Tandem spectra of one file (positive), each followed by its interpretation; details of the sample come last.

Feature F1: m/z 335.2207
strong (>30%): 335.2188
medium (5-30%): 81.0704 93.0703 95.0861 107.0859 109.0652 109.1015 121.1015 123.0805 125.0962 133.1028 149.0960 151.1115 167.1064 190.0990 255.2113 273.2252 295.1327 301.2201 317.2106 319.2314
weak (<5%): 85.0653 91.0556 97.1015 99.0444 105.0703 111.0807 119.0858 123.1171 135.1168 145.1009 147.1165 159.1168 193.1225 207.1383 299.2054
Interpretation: Precursor loses H2O to 317.2106. Low-mass fragments fit 159.1168 C12H15+, 149.0960 C10H13O+, 147.1165 C11H15+, 145.1009 C11H13+, 135.1168 C10H15+, 125.0962 C8H13O+, 123.1171 C9H15+, 123.0805 C8H11O+, 121.1015 C9H13+, 119.0858 C9H11+, 111.0807 C7H11O+, 109.1015 C8H13+, 109.0652 C7H9O+, 107.0859 C8H11+, 105.0703 C8H9+, 99.0444 C5H7O2+, 97.1015 C7H13+, 95.0861 C7H11+, 93.0703 C7H9+, 85.0653 C5H9O+, 81.0704 C6H9+. Observed at 4.5 min.

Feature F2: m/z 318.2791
strong (>30%): 91.0547 [C7H7+] 318.2784 [C21H36NO+ (precursor)]
medium (5-30%): 95.0860 [C7H11+] 113.0964 [C7H13O+] 155.1065 183.1743 [C12H23O+] 226.2163 [C14H28NO+ (C7H8 lost)] 227.2198
weak (<5%): 81.0704 [C6H9+] 83.0504 85.0661 85.1017 [C6H13+] 92.0579 93.0703 [C7H9+] 99.0448 99.0819 105.0705 [C8H9+] 107.0860 [C8H11+] 109.1016 [C8H13+] 111.0819 119.0871 121.1011 [C9H13+] 123.0818 125.0963 [C8H13O+] 127.1118 [C8H15O+] 133.1012 135.1183 147.1172 [C11H15+] 149.0980 166.0883 173.1321 [C13H17+] 189.1146 273.1891 273.2249 301.1841 301.2195
Interpretation: C21H36NO+; most likely C21H36NO as [M]+. No structure assigned. Estimated probability 0.83. Observed at 4.4 min.
Chance of each structure for C21H36NO [M]+: CC(=O)CCCCCCCCCC[N+](C)(C)Cc1ccccc1 (in silico) (10%) | something else (90%)

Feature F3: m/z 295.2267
strong (>30%): 211.0753
medium (5-30%): 79.0548 [C6H7+] 81.0705 [C6H9+] 83.0861 [C6H11+] 85.0654 [C5H9O+] 91.0547 [C7H7+] 93.0704 [C7H9+] 95.0860 [C7H11+] 97.1016 [C7H13+] 99.0444 [C5H7O2+] 99.0809 [C6H11O+] 105.0703 [C8H9+] 107.0496 [C7H7O+] 107.0859 [C8H11+] 109.0650 [C7H9O+] 109.1015 [C8H13+] 111.0806 [C7H11O+] 119.0857 [C9H11+] 121.1013 [C9H13+] 123.0806 [C8H11O+] 123.1170 [C9H15+] 125.0962 [C8H13O+] 133.0649 [C9H9O+] 133.1012 135.1169 [C10H15+] 137.0961 [C9H13O+] 147.1168 [C11H15+] 149.1324 [C11H17+] 151.1117 [C10H15O+] 177.1637 [C13H21+] 189.1143 209.1172 [C12H17O3+ (C6H14 lost)] 212.0786 259.2092 277.2205 278.2190
Interpretation: C18H31O3+; most likely C18H30O3 as [M+H]+. No structure assigned. Estimated probability 0.95. Observed at 4.4 min.

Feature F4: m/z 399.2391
strong (>30%): 97.1016 [C7H13+] 109.1015 [C8H13+] 125.0962 [C8H13O+] 185.0960 [C13H13O+] 189.1120 [C9H17O4+] 227.1275 [C12H19O4+] 399.2377 [C21H35O7+ (precursor)]
medium (5-30%): 79.0547 [C6H7+] 81.0704 [C6H9+] 83.0861 [C6H11+] 91.0547 [C7H7+] 93.0703 [C7H9+] 95.0860 [C7H11+] 99.0444 [C5H7O2+] 107.0858 [C8H11+] 110.1048 111.0807 [C7H11O+] 119.0857 [C9H11+] 126.0997 135.0804 [C9H11O+] 137.0959 [C9H13O+] 153.0911 [C9H13O2+] 155.1066 [C9H15O2+] 171.1017 [C9H15O3+] 173.1173 [C9H17O3+] 186.0993 190.1158 199.1119 [C14H15O+] 228.1313 281.1897 [C20H25O+]
weak (<5%): 85.0653 [C5H9O+] 89.0604 [C4H9O2+] 98.1048 143.1067 [C8H15O2+]
Interpretation: Ion formula probably C21H35O7+. This scan alone may not settle the call. Estimated probability 0.74. Observed at 4.3 min.

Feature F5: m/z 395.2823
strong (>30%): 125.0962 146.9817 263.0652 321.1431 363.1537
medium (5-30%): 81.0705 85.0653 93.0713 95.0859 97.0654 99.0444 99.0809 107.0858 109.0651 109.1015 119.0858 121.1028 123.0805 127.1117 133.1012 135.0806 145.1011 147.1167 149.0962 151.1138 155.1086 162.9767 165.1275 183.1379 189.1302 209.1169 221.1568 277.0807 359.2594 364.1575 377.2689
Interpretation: Low-mass fragments fit 165.1275 C11H17O+, 149.0962 C10H13O+, 147.1167 C11H15+, 145.1011 C11H13+, 135.0806 C9H11O+, 127.1117 C8H15O+, 125.0962 C8H13O+, 123.0805 C8H11O+, 119.0858 C9H11+, 109.1015 C8H13+, 109.0651 C7H9O+, 107.0858 C8H11+, 99.0809 C6H11O+, 99.0444 C5H7O2+, 97.0654 C6H9O+, 95.0859 C7H11+, 85.0653 C5H9O+, 81.0705 C6H9+. Observed at 4.3 min.

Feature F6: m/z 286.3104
strong (>30%): 286.3102 [C18H40NO+ (precursor)]
medium (5-30%): 123.1170 [C9H15+] 158.1903 [C10H24N+]
weak (<5%): 81.0706 [C6H9+] 83.0497 83.0861 [C6H11+] 95.0861 [C7H11+] 99.0445 111.1171 [C8H15+] 127.1119 [C8H15O+] 159.1938 226.2165
Interpretation: Ion formula probably C18H40NO+. Estimated probability 0.82. Observed at 4.3 min.

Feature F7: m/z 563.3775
strong (>30%): 563.3762 [C27H56NaO10+ (precursor)]
weak (<5%): 83.0861 [C6H11+] 125.0962 [C8H13O+] 175.0987 189.1146 213.1116 [C11H17O4+] 227.1275 [C12H19O4+] 359.1709 383.2060 401.2169
Interpretation: [M+Na]+ of C27H56O10; best candidate, uncertain: PPG (9), CC(O)COC(C)COC(C)COC(C)COC(C)COC(C)COC(C)COC(C)COC(C)CO. Likely class: Organooxygen compounds. This ion alone may not settle the call. Estimated probability 0.60. Observed at 4.3 min.

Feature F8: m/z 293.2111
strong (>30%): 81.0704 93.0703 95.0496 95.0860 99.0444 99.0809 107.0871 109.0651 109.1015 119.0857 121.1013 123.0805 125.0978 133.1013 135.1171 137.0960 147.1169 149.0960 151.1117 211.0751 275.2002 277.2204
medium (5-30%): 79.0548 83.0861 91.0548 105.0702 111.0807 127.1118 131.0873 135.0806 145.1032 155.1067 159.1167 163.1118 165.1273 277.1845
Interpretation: Precursor loses H2O to 275.2002. Low-mass fragments fit 165.1273 C11H17O+, 163.1118 C11H15O+, 159.1167 C12H15+, 155.1067 C9H15O2+, 151.1117 C10H15O+, 149.0960 C10H13O+, 147.1169 C11H15+, 137.0960 C9H13O+, 135.1171 C10H15+, 135.0806 C9H11O+, 127.1118 C8H15O+, 123.0805 C8H11O+, 121.1013 C9H13+, 119.0857 C9H11+, 111.0807 C7H11O+, 109.1015 C8H13+, 109.0651 C7H9O+, 105.0702 C8H9+, 99.0809 C6H11O+, 99.0444 C5H7O2+, 95.0860 C7H11+, 95.0496 C6H7O+, 93.0703 C7H9+, 91.0548 C7H7+, 83.0861 C6H11+, 81.0704 C6H9+, 79.0548 C6H7+. Commonly read as 91.0548 (benzyl or tropylium), though other structures fit. Observed at 4.3 min.

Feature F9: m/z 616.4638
strong (>30%): 117.0912 [C6H13O2+] 175.1329 [C9H19O3+]
medium (5-30%): 89.0603 [C4H9O2+] 97.1016 [C7H13+] 99.0809 [C6H11O+] 115.0756 [C6H11O2+] 118.0944 125.0962 [C8H13O+] 139.0753 [C8H11O2+] 167.0701 [C9H11O3+] 176.1363 189.1120 [C9H17O4+] 227.1276 [C12H19O4+] 233.1746 [C12H25O4+] 291.2164 [C15H31O5+] 415.2321 447.3461
weak (<5%): 101.0964 [C6H13O+] 411.1987
Interpretation: [M+NH4]+ of C30H62O11; best candidate, uncertain: PPG (10), CC(O)COC(C)COC(C)COC(C)COC(C)COC(C)COC(C)COC(C)COC(C)COC(C)CO. Estimated probability 0.66. Observed at 4.5 min.
Chance of each structure for C30H62O11 [M+NH4]+: PPG (10), CC(O)COC(C)COC(C)COC(C)COC(C)COC(C)COC(C)COC(C)COC(C)COC(C)CO (66%) | CC(O)COC(C)COC(C)COC(C)COC(C)COCC(C)OCC(C)OCC(C)OCC(C)OCC(C)O (7%) | something else (27%)

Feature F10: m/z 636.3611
strong (>30%): 97.1016 [C7H13+] 125.0962 [C8H13O+] 189.1120 [C9H17O4+] 227.1276 [C12H19O4+] 413.2166 [C21H33O8+] 415.2324 [C21H35O8+]
medium (5-30%): 79.0555 81.0704 [C6H9+] 83.0860 [C6H11+] 89.0602 [C4H9O2+] 93.0703 [C7H9+] 95.0497 [C6H7O+] 95.0860 [C7H11+] 99.0446 [C5H7O2+] 107.0858 [C8H11+] 109.1014 [C8H13+] 121.1015 [C9H13+] 123.0807 [C8H11O+] 133.0870 135.0804 [C9H11O+] 149.0976 151.0753 [C9H11O2+] 153.0908 [C9H13O2+] 171.1016 [C9H15O3+] 190.1178 213.1146 [C14H15NO+•] 228.1306 245.1380 [C12H21O5+] 395.2129 397.2212 [C21H33O7+] 414.2206 416.2354 431.2352 583.3113 [C30H47O11+ (2 H2O + NH3 lost)] 601.3204 [C30H49O12+ (H2O + NH3 lost)] 619.3932
Interpretation: Ion formula probably C30H54NO13+. Observed at 4.4 min.

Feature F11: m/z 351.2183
strong (>30%): 93.0703 [C7H9+] 351.2157 [C20H31O5+ (precursor)]
medium (5-30%): 79.0548 [C6H7+] 81.0704 [C6H9+] 83.0498 [C5H7O+] 83.0869 85.0654 [C5H9O+] 91.0548 [C7H7+] 95.0860 [C7H11+] 97.0651 [C6H9O+] 99.0444 [C5H7O2+] 105.0702 [C8H9+] 107.0858 [C8H11+] 109.0651 [C7H9O+] 109.1015 [C8H13+] 111.0808 [C7H11O+] 119.0871 121.1014 [C9H13+] 123.0806 [C8H11O+] 125.0961 [C8H13O+] 131.0873 133.1013 135.0821 135.1169 [C10H15+] 137.0963 [C9H13O+] 145.1011 [C11H13+] 147.1168 [C11H15+] 149.0959 [C10H13O+] 151.1136 159.1168 [C12H15+] 161.1328 [C12H17+] 163.1141 173.1328 [C13H17+] 261.2255 317.2154 333.2062 [C20H29O4+ (H2O lost)]
Interpretation: C20H31O5+; most likely C20H30O5 as [M+H]+. No structure assigned. Estimated probability 0.76. Observed at 4.3 min.

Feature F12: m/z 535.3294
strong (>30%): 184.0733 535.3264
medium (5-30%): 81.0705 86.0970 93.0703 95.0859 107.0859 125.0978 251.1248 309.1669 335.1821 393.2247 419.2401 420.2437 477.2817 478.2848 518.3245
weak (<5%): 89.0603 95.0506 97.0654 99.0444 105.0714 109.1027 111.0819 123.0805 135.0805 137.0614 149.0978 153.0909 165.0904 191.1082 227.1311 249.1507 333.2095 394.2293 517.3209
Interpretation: Low-mass fragments fit 135.0805 C9H11O+, 123.0805 C8H11O+, 107.0859 C8H11+, 99.0444 C5H7O2+, 97.0654 C6H9O+, 95.0859 C7H11+, 93.0703 C7H9+, 89.0603 C4H9O2+, 86.0970 C5H12N+, 81.0705 C6H9+. Observed at 4.3 min.

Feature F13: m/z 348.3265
strong (>30%): 91.0547 [C7H7+] 348.3266 [C23H42NO+ (precursor)]
medium (5-30%): 256.2632 [C16H34NO+ (C7H8 lost)]
weak (<5%): 81.0704 [C6H9+] 83.0867 85.0659 92.0589 93.0712 95.0505 95.0860 [C7H11+] 97.0660 99.0446 107.0860 [C8H11+] 109.0662 109.1017 [C8H13+] 111.0819 119.0858 [C9H11+] 121.1026 125.0965 [C8H13O+] 133.1028 221.1186 240.2685 [C16H34N+] 257.2665 312.3300 331.1920
Interpretation: C23H42NO+; most likely C23H42NO as [M]+. No structure assigned. Likely class: Benzene and substituted derivatives. Estimated probability 0.77. Observed at 4.6 min.

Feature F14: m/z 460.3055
strong (>30%): 81.0704 [C6H9+] 83.0868 93.0702 [C7H9+] 95.0495 [C6H7O+] 95.0861 [C7H11+] 97.1016 [C7H13+] 99.0445 [C5H7O2+] 101.0965 [C6H13O+] 107.0859 [C8H11+] 109.0651 [C7H9O+] 109.1013 [C8H13+] 121.1012 [C9H13+] 123.0806 [C8H11O+] 125.0000 [C2H6O4P+] 125.0962 [C8H13O+] 133.1012 135.0806 [C9H11O+] 135.1171 [C10H15+] 143.0103 [C2H8O5P+] 149.0960 [C10H13O+] 151.1120 [C10H15O+] 189.1143 [C12H15NO+•] 199.0730 [C6H16O5P+] 225.0887 [C8H18O5P+] 227.1276 [C12H19O4+] 243.0990 [C8H20O6P+] 245.1374 253.1426 [C14H21O4+] 299.1617 [C12H28O6P+] 315.1573 [C12H28O7P+] 415.2450 [C18H40O8P+ (C2H7N lost)] 425.2529 443.2686
medium (5-30%): 119.0858 [C9H11+] 153.0930 255.1586
Interpretation: Ion formula probably C20H47NO8P+. This scan alone may not settle the call. Estimated probability 0.65. Observed at 4.4 min.

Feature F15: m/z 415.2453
strong (>30%): 83.0861 [C6H11+] 97.1017 [C7H13+] 98.9846 [H4O4P+] 101.0965 [C6H13O+] 107.0859 [C8H11+] 125.0000 [C2H6O4P+] 125.0963 [C8H13O+] 143.0104 [C2H8O5P+] 189.1122 [C9H17O4+] 199.0730 [C6H16O5P+] 225.0886 [C8H18O5P+] 227.1276 [C12H19O4+] 243.0992 [C8H20O6P+] 335.2214 415.2499 [C18H40O8P+ (precursor)]
medium (5-30%): 81.0705 [C6H9+] 85.0654 [C5H9O+] 93.0704 [C7H9+] 95.0860 [C7H11+] 99.0445 [C5H7O2+] 109.1015 [C8H13+] 111.0807 [C7H11O+] 119.0857 [C9H11+] 123.0807 [C8H11O+] 135.0806 [C9H11O+] 151.1119 [C10H15O+] 167.0703 [C9H11O3+] 209.1173 [C12H17O3+] 235.1692 [C15H23O2+] 245.1379 253.1790 [C15H25O3+] 299.1665 315.1569 [C12H28O7P+] 317.2104 343.1888 [C14H32O7P+ (C4H8O lost)] 399.2392
Interpretation: Likely bis(2-butoxyethyl) 2-(3-hydroxybutoxy)ethyl phosphate, CCCCOCCOP(=O)(OCCOCCCC)OCCOCCC(C)O or a close isomer (C18H39O8P, [M+H]+). Likely class: Organic phosphoric acids and derivatives. Estimated probability 0.78. Observed at 4.4 min.
Chance of each structure for C18H39O8P [M+H]+: bis(2-butoxyethyl) 2-(3-hydroxybutoxy)ethyl phosphate, CCCCOCCOP(=O)(OCCOCCCC)OCCOCCC(C)O (18%) | bis(2-butoxyethyl) 2-(4-hydroxybutoxy)ethyl phosphate, CCCCOCCOP(=O)(OCCOCCCC)OCCOCCCCO (11%) | something else (71%)

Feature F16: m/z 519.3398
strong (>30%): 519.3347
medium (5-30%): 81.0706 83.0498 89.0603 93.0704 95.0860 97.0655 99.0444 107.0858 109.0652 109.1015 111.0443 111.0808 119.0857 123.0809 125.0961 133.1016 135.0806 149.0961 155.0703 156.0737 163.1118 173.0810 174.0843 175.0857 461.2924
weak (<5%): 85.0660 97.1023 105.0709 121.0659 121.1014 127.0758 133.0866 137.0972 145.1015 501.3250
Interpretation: Low-mass fragments fit 163.1118 C11H15O+, 155.0703 C8H11O3+, 149.0961 C10H13O+, 145.1015 C11H13+, 135.0806 C9H11O+, 127.0758 C7H11O2+, 125.0961 C8H13O+, 123.0809 C8H11O+, 121.1014 C9H13+, 119.0857 C9H11+, 111.0808 C7H11O+, 111.0443 C6H7O2+, 109.1015 C8H13+, 109.0652 C7H9O+, 107.0858 C8H11+, 99.0444 C5H7O2+, 97.0655 C6H9O+, 95.0860 C7H11+, 93.0704 C7H9+, 89.0603 C4H9O2+, 83.0498 C5H7O+, 81.0706 C6H9+. Commonly read as 89.0603 (polyethylene glycol unit), though other structures fit. Observed at 4.5 min.

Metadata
Sample origin: Homo sapiens
Acquired on: Q Exactive
Preparation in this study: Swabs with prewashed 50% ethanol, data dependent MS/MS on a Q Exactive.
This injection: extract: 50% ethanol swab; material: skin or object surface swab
Study: MS Group 4 Person 4.1 through 4.4
